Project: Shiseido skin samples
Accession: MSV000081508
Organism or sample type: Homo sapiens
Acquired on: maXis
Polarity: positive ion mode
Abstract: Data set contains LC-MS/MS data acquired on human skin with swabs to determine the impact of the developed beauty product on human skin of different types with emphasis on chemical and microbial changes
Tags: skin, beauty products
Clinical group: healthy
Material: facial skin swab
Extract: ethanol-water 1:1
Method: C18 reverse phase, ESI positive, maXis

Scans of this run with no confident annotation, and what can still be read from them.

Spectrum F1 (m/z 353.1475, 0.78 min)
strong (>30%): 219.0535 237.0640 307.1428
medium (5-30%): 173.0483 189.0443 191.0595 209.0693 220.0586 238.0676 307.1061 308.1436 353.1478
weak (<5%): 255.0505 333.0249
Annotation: Tentative composition C20H21N2O4+. (p = 0.71).
Peaks:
  191.0595 C13H7N2+
  209.0693 C13H9N2O+
  237.0640 C14H9N2O2+
  307.1061 C18H15N2O3+
  307.1428 C19H19N2O2+
  353.1478 C20H21N2O4+ (precursor)

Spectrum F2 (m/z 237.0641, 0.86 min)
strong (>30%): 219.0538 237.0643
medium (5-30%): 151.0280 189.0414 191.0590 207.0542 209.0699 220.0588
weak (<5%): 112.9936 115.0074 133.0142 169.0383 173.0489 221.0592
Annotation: Likely metal adduct ion. (p = 0.87)

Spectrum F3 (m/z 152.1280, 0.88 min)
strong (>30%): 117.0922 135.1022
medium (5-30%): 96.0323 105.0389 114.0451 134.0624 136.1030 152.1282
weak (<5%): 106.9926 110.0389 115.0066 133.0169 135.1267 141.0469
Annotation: Ion C6H18NO3+, likely [M+NH4]+ of C6H14O3; structure open. This scan alone may not settle the call. (p = 0.76).
Peaks:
  117.0922 C6H13O2+
  135.1022 C6H15O3+
  152.1282 C6H18NO3+ (precursor)
Candidates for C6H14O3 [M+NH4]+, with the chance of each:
  1,1'-oxydi-2-propanol, CC(O)COCC(C)O: 0.12
  poly(propylene glycol) macromolecule, CC(O)COC(C)CO: 0.09
  3-(3-hydroxypropoxy)propan-1-ol, OCCCOCCCO: 0.05
  other: 0.74

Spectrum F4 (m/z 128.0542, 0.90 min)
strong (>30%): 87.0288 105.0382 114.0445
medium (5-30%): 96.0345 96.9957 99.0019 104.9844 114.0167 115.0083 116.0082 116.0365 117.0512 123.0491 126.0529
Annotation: Tentative composition C6H10NS+. This scan alone may not settle the call. Some main peaks are unassigned, so the spectrum may be mixed.

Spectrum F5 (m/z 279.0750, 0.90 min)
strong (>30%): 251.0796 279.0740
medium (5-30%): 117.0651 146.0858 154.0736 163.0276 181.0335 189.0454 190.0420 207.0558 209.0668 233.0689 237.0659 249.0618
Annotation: Tentative composition C16H11N2O3+. This scan alone may not settle the call. (p = 0.72).
Peaks:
  207.0558 C13H7N2O+
  233.0689 C15H9N2O+
  237.0659 C14H9N2O2+
  251.0796 C15H11N2O2+
  279.0740 C16H11N2O3+ (precursor)

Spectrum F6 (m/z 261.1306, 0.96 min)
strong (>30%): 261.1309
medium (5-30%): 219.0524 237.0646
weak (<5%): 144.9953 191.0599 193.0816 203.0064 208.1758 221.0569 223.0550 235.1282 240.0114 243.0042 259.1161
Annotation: Tentative composition C10H22NaO6+. This ion alone may not settle the call.

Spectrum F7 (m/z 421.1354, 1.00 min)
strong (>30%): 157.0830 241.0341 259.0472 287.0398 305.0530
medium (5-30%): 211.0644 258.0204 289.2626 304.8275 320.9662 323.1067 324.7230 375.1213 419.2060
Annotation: Formula candidates: C18H21N4O8+, score 0.14. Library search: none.

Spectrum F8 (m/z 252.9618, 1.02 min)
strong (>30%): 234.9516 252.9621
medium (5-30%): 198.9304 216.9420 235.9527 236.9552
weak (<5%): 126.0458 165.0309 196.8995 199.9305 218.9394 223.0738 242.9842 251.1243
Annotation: Likely inorganic or metal-containing ion. (p = 0.80)

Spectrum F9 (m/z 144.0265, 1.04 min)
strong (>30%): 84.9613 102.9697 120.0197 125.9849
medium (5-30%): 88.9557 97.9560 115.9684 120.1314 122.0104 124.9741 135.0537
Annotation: Likely inorganic or metal-containing ion. This scan alone may not settle the call. (p = 0.64)

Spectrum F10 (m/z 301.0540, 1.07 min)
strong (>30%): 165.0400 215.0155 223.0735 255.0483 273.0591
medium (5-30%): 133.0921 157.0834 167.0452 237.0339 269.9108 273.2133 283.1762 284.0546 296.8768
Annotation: Losses from the precursor: CO to 273.0591, CH2O2 to 255.0483. No confident formula. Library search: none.

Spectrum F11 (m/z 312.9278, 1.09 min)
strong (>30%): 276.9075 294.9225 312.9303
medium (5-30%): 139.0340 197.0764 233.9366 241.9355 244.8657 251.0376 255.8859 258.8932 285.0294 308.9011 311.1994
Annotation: Losses from the precursor: 2 H2O to 276.9075, C5H8 to 244.8657. No confident formula. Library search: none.

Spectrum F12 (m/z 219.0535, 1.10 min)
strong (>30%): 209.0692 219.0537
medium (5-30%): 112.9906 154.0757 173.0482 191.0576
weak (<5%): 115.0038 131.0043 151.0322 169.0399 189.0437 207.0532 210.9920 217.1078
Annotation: Likely metal adduct ion. (p = 0.59)

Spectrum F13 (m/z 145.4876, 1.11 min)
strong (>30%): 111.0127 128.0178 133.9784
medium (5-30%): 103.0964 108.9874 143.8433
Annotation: Likely inorganic or metal-containing ion. This scan alone may not settle the call. (p = 0.69)

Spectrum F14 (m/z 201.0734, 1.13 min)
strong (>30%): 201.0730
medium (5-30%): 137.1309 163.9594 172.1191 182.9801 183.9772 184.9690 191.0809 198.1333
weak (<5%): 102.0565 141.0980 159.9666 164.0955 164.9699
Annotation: Likely inorganic or metal-containing ion. This scan alone may not settle the call. (p = 0.77)

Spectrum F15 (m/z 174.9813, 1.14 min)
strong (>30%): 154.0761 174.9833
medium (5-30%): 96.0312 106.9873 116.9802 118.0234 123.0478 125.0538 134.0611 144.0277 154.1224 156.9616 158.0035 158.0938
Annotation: Likely inorganic or metal-containing ion. This scan alone may not settle the call. (p = 0.71)
